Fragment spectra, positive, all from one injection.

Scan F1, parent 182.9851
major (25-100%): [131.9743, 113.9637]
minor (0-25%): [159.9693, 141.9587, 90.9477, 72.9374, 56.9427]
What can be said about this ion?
Likely inorganic or metal-containing ion. Confidence 0.80. Observed at 5 s.

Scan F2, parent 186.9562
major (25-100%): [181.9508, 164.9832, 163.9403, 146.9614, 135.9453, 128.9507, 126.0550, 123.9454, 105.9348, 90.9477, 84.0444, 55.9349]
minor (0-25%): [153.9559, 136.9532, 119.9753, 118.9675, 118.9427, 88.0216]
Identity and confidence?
Likely inorganic or metal-containing ion. Confidence 0.80. Observed at 5 s.

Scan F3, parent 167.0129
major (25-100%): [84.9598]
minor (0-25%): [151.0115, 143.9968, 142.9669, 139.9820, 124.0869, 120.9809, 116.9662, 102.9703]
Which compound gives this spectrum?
Probably not a sample metabolite as such: calcium adduct ion, CaC5H7N2O2+. Confidence 0.86. Observed at 5 s.

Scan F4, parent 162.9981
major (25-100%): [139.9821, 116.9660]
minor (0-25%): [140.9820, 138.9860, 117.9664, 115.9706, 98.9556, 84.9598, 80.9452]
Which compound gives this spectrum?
Likely inorganic or metal-containing ion. Confidence 0.80. Observed at 5 s.

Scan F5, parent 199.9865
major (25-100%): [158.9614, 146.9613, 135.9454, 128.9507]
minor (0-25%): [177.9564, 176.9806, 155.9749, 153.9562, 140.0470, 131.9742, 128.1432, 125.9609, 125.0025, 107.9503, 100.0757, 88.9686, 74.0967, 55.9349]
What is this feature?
Likely inorganic or metal-containing ion. Confidence 0.80. Observed at 5 s.

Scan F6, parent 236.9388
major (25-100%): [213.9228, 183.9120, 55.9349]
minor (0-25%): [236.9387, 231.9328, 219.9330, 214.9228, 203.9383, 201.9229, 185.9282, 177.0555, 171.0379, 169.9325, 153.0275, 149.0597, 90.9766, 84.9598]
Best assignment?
Likely inorganic or metal-containing ion. Confidence 0.80. Observed at 6 s.

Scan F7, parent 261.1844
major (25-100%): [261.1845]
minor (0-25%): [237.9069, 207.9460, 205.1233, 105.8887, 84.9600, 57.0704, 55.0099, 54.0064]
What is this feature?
Ion formula probably C17H25O2+. A better scan would help confirm this. Observed at 6 s.

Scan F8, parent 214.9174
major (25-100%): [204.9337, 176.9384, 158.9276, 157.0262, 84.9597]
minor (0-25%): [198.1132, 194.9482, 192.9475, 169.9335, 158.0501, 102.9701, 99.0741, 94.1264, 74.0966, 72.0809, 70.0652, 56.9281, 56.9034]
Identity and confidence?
Likely inorganic or metal-containing ion. Confidence 0.80. Observed at 6 s.

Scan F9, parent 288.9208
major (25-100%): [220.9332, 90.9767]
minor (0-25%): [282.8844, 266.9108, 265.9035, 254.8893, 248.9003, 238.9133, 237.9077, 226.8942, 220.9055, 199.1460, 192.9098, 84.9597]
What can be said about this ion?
Likely inorganic or metal-containing ion. Confidence 0.80. Observed at 6 s.

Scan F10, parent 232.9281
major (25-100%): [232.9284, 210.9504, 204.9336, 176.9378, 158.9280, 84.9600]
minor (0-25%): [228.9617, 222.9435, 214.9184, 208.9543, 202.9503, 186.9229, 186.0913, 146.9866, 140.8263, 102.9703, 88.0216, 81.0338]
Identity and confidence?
Likely inorganic or metal-containing ion. Confidence 0.80. Observed at 13 s.

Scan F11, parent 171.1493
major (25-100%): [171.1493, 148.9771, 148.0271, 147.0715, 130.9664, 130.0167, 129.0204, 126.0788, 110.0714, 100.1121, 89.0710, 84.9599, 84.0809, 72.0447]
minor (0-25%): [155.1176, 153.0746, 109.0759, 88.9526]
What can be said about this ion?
Ion formula probably C9H19N2O+. A better scan would help confirm this. Some main peaks are unassigned, so the spectrum may be mixed. Observed at 14 s.

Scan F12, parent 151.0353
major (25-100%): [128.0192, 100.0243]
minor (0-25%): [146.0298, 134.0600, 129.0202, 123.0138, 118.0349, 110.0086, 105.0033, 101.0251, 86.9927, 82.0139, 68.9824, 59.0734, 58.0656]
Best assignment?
Probably not a sample metabolite as such: magnesium adduct ion, MgC5H7N2O2+. Confidence 0.79. Observed at 14 s.

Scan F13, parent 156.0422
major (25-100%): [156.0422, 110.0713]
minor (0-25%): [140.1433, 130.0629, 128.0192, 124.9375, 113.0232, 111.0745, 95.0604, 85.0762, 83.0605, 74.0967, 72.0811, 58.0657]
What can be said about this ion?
Ion formula probably C3H11NO4P+. This spectrum alone may not be enough to confirm it. Some main peaks are unassigned, so the spectrum may be mixed. Observed at 15 s.

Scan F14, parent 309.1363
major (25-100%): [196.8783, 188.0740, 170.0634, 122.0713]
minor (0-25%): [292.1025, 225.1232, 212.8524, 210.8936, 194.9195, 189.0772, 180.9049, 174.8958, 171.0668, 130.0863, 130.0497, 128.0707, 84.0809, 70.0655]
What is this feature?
[M]+ of C14H21N4O2S, probably Cc1ncc(C[n+]2c(CCO)sc(CCO)c2C)c(N)n1. Confidence 0.72. Observed at 16 s.
Assigned peaks: 70.0655: C4H8N+ | 84.0809: C5H10N+ | 122.0713: C6H8N3+ from *Cc1cnc(C)nc1N | 128.0707: C6H10NO2+ | 130.0863: C6H12NO2+ | 170.0634: C8H12NOS+ | 188.0740: C8H14NO2S+
Ranked candidates for C14H21N4O2S [M]+: Cc1ncc(C[n+]2c(CCO)sc(CCO)c2C)c(N)n1, p=72% | none of these, p=28%

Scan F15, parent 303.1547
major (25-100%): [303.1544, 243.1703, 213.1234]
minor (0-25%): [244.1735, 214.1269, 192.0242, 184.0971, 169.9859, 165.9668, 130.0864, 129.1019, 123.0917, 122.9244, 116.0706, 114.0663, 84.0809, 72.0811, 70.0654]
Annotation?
Neutral losses: C6H12O6 to 123.0917. Ranked ion formulas (unconfirmed): C13H23N2O6+ 0.77. Top candidate: [M+H]+ of C13H22N2O6. Assuming C13H23N2O6+: fragment formulas: 213.1234 C10H17N2O3+, 184.0971 C9H14NO3+, 130.0864 C6H12NO2+, 129.1019 C6H13N2O+, 123.0917 C7H11N2+, 116.0706 C5H10NO2+, 84.0809 C5H10N+, 72.0811 C4H10N+, 70.0654 C4H8N+. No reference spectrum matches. Observed at 16 s.

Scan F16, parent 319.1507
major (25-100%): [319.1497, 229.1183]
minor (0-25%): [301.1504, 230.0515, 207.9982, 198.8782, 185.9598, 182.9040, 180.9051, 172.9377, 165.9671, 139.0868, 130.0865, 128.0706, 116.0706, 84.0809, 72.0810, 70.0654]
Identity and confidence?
Ion formula probably C13H23N2O7+. A better scan would help confirm this. Confidence 0.60. Observed at 16 s.
Assigned peaks: 70.0654: C4H8N+ | 72.0810: C4H10N+ | 84.0809: C5H10N+ | 116.0706: C5H10NO2+ | 128.0706: C6H10NO2+ | 130.0865: C6H12NO2+ | 139.0868: C7H11N2O+ | 229.1183: C10H17N2O4+ (C3H6O3 lost) | 319.1497: C13H23N2O7+ (precursor)

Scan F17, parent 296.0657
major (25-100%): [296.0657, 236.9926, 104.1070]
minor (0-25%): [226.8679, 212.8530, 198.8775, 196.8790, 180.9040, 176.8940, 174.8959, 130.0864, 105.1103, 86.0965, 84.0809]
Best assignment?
[M+K]+ of C8H20NO6P; best candidate, uncertain: Glycero-3-phosphocholine, C[N+](C)(C)CCOP(=O)([O-])OCC(O)CO. Confidence 0.62. Observed at 16 s.
Assigned peaks: 84.0809: C5H10N+ | 86.0965: C5H12N+ | 104.1070: C5H14NO+ | 130.0864: C6H12NO2+ | 236.9926: C5H11KO6P+ (C3H9N lost) | 296.0657: C8H20KNO6P+ (precursor)
Ranked candidates for C8H20NO6P [M+K]+: Glycero-3-phosphocholine, C[N+](C)(C)CCOP(=O)([O-])OCC(O)CO, p=62% | none of these, p=38%

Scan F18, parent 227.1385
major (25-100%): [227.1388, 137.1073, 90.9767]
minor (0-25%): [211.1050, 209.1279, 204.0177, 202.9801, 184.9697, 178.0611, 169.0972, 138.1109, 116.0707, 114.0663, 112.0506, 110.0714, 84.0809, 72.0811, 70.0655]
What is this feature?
C11H19N2O3+; most likely C11H18N2O3 as [M+H]+. No structure assigned. Class: Carboxylic acids and derivatives. A better scan would help confirm this. Confidence 0.91. Observed at 16 s.
Assigned peaks: 70.0655: C4H8N+ | 72.0811: C4H10N+ | 84.0809: C5H10N+ | 116.0707: C5H10NO2+ | 137.1073: C8H13N2+ (C3H6O3 lost) | 169.0972: C8H13N2O2+ (C3H6O lost) | 209.1279: C11H17N2O2+ (H2O lost) | 227.1388: C11H19N2O3+ (precursor)
Ranked candidates for C11H18N2O3 [M+H]+: 1-(piperidine-2-carbonyl)pyrrolidine-2-carboxylic acid, O=C(O)C1CCCN1C(=O)C1CCCCN1, p=18% | none of these, p=82%

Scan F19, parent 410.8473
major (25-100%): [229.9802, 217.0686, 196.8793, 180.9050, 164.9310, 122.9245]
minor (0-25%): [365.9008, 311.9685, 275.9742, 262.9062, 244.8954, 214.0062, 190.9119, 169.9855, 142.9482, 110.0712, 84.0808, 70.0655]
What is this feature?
Likely inorganic or metal-containing ion. Confidence 0.80. Observed at 17 s.

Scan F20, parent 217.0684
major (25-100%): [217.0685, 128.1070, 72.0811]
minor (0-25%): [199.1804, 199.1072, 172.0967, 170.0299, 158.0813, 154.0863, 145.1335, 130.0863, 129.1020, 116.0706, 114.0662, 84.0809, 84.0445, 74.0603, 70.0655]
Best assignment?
Fragments with one fitting formula: 84.0445 C4H6NO+, 74.0603 C3H8NO+, 70.0655 C4H8N+. No formula scored well. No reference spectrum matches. Observed at 17 s.

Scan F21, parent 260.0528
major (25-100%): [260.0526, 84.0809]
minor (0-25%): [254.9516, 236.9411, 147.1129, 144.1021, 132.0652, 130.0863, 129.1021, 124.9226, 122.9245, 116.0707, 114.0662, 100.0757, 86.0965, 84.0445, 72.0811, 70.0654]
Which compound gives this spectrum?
Tentatively N-acetylglucosamine, CC(=O)NC1C(O)OC(CO)C(O)C1O or a related isomer (C8H15NO6, [M+K]+). This ion alone may not settle the call. Confidence 0.54. Observed at 17 s.
Assigned peaks: 70.0654: C4H8N+ | 72.0811: C4H10N+ | 84.0445: C4H6NO+ | 84.0809: C5H10N+ | 86.0965: C5H12N+ | 100.0757: C5H10NO+ | 130.0863: C6H12NO2+ | 132.0652: C5H10NO3+ | 260.0526: C8H15KNO6+ (precursor)

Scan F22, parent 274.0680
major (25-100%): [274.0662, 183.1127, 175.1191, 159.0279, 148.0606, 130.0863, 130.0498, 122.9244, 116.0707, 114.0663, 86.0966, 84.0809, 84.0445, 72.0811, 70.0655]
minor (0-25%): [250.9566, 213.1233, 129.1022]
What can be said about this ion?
Fragments with one fitting formula: 130.0498 C5H8NO3+, 116.0707 C5H10NO2+, 86.0966 C5H12N+, 84.0809 C5H10N+, 84.0445 C4H6NO+, 72.0811 C4H10N+, 70.0655 C4H8N+. Ranked ion formulas (unconfirmed): C7H17NO8P+ 0.09. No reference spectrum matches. Observed at 17 s.

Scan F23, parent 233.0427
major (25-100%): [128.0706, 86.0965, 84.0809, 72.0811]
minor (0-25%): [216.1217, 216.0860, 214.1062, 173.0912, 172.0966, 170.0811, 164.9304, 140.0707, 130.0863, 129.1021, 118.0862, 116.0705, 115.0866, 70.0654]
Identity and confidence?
Fragments with one fitting formula: 116.0705 C5H10NO2+, 84.0809 C5H10N+, 72.0811 C4H10N+, 70.0654 C4H8N+. No formula scored well. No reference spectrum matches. Observed at 18 s.

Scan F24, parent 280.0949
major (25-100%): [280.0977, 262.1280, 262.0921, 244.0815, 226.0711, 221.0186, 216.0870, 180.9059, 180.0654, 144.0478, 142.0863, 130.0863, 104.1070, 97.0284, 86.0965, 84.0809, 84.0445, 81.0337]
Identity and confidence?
Fragments with one fitting formula: 104.1070 C5H14NO+, 86.0965 C5H12N+, 84.0809 C5H10N+, 84.0445 C4H6NO+. No formula scored well. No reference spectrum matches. Observed at 18 s.

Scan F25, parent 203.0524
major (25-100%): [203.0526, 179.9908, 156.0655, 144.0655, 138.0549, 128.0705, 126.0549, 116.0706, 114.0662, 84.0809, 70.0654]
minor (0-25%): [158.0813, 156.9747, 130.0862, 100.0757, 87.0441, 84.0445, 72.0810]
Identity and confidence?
Fragments with one fitting formula: 87.0441 C4H7O2+, 84.0445 C4H6NO+. No formula scored well. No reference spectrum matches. Observed at 18 s.

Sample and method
Source: Mus musculus
MS platform: Q Exactive
Study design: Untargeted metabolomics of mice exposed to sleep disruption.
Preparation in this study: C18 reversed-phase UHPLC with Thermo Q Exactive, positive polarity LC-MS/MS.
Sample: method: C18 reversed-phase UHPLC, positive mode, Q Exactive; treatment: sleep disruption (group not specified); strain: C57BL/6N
Project: ONR MouseStudy
Accession: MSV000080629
